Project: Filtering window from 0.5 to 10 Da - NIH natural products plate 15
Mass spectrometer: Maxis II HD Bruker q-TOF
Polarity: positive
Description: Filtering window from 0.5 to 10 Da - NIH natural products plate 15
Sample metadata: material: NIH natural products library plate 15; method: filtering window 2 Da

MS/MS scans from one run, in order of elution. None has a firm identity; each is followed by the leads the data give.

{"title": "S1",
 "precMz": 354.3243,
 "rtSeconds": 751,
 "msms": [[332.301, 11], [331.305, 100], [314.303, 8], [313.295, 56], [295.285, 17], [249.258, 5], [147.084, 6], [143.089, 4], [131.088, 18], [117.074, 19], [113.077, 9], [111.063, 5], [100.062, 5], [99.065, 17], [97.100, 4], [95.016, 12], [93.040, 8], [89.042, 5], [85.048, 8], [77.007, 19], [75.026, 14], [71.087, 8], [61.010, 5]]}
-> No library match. No confident formula. Small ions: 99.065 C3H7N4+, 71.087 C5H11+.

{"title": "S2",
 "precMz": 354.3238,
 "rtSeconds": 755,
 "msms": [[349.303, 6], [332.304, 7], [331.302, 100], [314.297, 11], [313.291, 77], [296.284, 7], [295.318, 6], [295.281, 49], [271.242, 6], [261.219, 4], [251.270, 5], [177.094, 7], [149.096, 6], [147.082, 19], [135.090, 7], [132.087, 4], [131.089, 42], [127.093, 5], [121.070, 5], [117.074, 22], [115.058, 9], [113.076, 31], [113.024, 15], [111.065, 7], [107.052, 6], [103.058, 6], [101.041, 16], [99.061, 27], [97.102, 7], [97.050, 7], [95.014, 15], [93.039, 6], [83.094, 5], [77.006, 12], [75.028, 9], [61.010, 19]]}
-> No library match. No confident formula. Small ions: 113.024 C5H5O3+, 97.102 C7H13+, 97.050 C3H5N4+, 95.014 C5H3O2+.

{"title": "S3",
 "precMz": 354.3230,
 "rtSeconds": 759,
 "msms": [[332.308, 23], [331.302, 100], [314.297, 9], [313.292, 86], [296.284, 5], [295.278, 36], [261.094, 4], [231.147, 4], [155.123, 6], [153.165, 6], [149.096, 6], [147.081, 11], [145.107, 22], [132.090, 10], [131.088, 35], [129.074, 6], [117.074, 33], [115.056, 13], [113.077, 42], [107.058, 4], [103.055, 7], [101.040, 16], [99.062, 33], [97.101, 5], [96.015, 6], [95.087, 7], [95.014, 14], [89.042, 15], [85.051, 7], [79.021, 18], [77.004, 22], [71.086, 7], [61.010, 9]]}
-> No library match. No confident formula. Small ions: 115.056 C9H7+, 103.055 C8H7+, 101.040 C8H5+, 95.087 C7H11+, 95.014 C5H3O2+, 71.086 C5H11+.

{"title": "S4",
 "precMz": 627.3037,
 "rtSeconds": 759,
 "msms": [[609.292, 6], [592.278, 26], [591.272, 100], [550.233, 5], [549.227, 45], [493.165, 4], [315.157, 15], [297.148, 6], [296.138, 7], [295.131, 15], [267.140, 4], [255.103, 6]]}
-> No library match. Candidate ion formulas, none certain: C36H40FN4O5+ (95% of fragment height).

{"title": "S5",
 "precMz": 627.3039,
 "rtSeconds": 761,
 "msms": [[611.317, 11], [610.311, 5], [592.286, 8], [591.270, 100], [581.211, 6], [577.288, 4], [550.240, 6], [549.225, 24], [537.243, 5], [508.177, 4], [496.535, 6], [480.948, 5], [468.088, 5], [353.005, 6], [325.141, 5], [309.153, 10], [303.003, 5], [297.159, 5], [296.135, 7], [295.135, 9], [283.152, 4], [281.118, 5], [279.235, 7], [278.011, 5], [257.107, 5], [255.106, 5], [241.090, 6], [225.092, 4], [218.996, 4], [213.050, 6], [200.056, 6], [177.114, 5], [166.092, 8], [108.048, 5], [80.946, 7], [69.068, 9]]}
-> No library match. Candidate ion formulas, none certain: C34H42F3N4O2S+ (78% of fragment height).

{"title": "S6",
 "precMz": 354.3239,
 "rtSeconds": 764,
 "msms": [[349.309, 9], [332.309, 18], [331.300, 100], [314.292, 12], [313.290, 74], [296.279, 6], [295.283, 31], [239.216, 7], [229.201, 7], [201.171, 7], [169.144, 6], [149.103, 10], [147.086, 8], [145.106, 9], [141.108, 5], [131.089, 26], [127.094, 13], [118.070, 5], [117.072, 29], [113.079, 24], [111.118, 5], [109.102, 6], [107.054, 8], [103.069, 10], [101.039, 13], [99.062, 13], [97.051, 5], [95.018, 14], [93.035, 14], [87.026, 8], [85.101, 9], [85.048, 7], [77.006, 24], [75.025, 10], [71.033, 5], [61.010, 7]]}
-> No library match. No confident formula. Small ions: 111.118 C8H15+, 109.102 C8H13+, 101.039 C8H5+, 85.101 C6H13+.

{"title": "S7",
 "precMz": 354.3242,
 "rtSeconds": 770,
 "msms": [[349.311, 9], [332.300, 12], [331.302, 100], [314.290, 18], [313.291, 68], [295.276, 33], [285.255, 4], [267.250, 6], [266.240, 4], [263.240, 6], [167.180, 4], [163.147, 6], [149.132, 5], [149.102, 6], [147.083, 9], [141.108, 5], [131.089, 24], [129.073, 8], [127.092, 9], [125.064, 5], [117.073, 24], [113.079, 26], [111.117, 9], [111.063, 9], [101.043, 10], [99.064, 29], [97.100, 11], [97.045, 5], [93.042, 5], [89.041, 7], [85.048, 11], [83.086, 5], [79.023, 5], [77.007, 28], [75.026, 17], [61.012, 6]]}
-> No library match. No confident formula. Small ions: 111.117 C8H15+, 97.100 C7H13+, 83.086 C6H11+.

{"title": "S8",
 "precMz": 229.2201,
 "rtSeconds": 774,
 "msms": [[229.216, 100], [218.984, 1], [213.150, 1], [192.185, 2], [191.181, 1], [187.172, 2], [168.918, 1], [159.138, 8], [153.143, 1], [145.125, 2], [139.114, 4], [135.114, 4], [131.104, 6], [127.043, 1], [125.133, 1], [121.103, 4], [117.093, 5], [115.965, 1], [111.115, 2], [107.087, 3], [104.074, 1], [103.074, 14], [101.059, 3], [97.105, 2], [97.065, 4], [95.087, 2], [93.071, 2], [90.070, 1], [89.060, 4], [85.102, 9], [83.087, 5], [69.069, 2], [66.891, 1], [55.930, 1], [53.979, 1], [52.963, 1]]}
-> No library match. No confident formula. Neutral losses: C3H6 to 187.172.

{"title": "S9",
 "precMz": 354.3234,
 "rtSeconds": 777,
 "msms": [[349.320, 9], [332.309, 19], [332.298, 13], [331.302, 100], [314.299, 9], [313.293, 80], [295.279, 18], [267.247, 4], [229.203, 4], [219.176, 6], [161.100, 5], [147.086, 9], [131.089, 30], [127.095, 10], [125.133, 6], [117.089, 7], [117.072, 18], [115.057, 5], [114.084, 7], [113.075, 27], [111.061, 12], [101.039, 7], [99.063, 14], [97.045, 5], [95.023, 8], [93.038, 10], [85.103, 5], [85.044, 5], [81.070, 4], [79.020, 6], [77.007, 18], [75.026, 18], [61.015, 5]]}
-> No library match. No confident formula. Small ions: 125.133 C9H17+, 101.039 C8H5+.

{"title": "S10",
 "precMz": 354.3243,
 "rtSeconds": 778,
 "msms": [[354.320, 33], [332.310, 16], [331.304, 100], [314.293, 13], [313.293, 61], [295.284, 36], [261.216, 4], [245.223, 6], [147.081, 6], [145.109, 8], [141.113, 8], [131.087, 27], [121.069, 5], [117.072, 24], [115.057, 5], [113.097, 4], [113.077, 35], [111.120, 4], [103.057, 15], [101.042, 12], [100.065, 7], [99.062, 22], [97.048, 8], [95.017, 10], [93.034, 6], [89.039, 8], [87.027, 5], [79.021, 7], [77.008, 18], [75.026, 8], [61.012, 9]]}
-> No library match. No confident formula. Small ions: 131.087 C10H11+, 89.039 C7H5+.

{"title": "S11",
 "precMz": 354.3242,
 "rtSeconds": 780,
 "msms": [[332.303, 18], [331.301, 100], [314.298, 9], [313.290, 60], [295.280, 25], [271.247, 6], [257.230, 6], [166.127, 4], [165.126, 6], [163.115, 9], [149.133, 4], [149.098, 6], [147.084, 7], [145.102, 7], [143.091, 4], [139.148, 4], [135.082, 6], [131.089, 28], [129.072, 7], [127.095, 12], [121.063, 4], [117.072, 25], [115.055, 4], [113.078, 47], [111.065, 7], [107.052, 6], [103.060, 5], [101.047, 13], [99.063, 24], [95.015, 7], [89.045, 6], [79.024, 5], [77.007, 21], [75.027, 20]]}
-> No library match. No confident formula. Small ions: 145.102 C11H13+, 135.082 C9H11O+.

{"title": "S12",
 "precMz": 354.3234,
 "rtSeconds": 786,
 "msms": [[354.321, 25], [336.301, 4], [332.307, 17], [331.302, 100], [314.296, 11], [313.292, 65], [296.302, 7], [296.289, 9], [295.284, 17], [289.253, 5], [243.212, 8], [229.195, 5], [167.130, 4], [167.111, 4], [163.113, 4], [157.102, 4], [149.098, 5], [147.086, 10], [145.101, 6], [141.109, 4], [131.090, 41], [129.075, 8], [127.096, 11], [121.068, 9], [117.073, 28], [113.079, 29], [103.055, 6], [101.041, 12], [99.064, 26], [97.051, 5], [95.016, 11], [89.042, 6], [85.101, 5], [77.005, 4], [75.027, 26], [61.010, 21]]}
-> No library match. No confident formula. Small ions: 145.101 C11H13+, 103.055 C8H7+.

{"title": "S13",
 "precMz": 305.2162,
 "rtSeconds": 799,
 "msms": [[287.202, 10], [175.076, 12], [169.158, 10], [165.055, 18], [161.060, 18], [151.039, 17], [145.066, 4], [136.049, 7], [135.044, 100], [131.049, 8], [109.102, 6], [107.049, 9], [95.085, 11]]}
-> Ion C19H29O3+, likely [M+H]+ of C19H28O3; structure open. Confidence 0.74.
Assigned peaks: m/z 95.085 C7H11+; m/z 107.049 C7H7O+ (loss of C12H22O2); m/z 109.102 C8H13+ (loss of C11H16O3); m/z 131.049 C9H7O+ (loss of C10H22O2); m/z 135.044 C8H7O2+ (loss of C11H22O); m/z 145.066 C10H9O+ (loss of C9H20O2); m/z 151.039 C8H7O3+ (loss of C11H22); m/z 161.060 C10H9O2+ (loss of C9H20O); m/z 165.055 C9H9O3+ (loss of C10H20); m/z 169.158 C11H21O+ (loss of C8H8O2); m/z 175.076 C11H11O2+ (loss of C8H18O); m/z 287.202 C19H27O2+ (loss of H2O)
Structure candidates for C19H28O3 [M+H]+, most likely first: 2-Dodecanone, 12-(1,3-benzodioxol-5-yl)-, CC(=O)CCCCCCCCCCc1ccc2c(c1)OCO2: 0.04; 1-(1,3-benzodioxol-5-yl)dodecan-3-one, CCCCCCCCCC(=O)CCc1ccc2c(c1)OCO2: 0.03; 9-(1,3-benzodioxol-5-yl)-6-ethyl-2-methylnon-6-en-2-ol, CCC(=CCCc1ccc2c(c1)OCO2)CCCC(C)(C)O: 0.03; something else: 0.90

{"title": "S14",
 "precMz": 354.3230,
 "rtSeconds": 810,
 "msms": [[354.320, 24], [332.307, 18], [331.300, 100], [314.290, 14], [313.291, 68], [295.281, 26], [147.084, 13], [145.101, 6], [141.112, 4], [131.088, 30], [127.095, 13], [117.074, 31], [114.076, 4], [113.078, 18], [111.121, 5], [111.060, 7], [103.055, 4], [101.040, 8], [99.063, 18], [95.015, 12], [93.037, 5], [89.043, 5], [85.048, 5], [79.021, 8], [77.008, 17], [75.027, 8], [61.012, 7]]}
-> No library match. No confident formula. Small ions: 145.101 C11H13+, 101.040 C8H5+.

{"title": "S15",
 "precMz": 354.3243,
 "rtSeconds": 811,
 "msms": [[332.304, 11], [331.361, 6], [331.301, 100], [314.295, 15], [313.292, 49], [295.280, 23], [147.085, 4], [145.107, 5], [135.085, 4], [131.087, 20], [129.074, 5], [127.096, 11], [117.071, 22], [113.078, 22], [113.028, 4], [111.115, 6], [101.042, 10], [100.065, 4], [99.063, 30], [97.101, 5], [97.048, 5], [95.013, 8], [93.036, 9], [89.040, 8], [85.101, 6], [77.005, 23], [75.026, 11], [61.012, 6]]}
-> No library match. No confident formula. Small ions: 131.087 C10H11+, 117.071 C9H9+, 95.013 C5H3O2+, 89.040 C7H5+, 85.101 C6H13+.
